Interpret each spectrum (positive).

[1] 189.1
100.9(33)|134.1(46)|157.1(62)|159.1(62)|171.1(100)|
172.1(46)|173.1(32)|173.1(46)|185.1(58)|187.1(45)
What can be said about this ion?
Best ion formula, uncertain: C12H17N2+. The call may need more than this one scan. Retention time: 11.9 min.

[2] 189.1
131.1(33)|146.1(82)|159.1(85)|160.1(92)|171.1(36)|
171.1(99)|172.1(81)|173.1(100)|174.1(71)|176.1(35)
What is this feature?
Best ion formula, uncertain: C12H17N2+. This scan alone may not settle the call. Retention time: 12.6 min.

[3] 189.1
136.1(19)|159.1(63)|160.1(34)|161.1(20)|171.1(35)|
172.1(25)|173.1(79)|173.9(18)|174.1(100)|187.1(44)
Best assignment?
Best ion formula, uncertain: C12H17N2+. This scan alone may not settle the call. Retention time: 12.6 min.

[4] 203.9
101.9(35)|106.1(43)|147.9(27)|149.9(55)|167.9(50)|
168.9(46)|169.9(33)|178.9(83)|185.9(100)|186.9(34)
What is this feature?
Reads as inorganic or metal-containing ion. Retention time: 13.6 min.

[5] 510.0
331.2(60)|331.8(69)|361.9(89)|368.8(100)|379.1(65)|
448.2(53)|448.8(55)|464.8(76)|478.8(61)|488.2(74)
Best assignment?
Reads as inorganic or metal-containing ion. Retention time: 13.8 min.

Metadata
Organism listed for the study: Bacteria
Acquired on: maXis
Material: bacterial culture
Medium: ISP2
Health: cystic fibrosis
Method: maXis LC-MS/MS
Dataset: CF sputum bacterial isolates
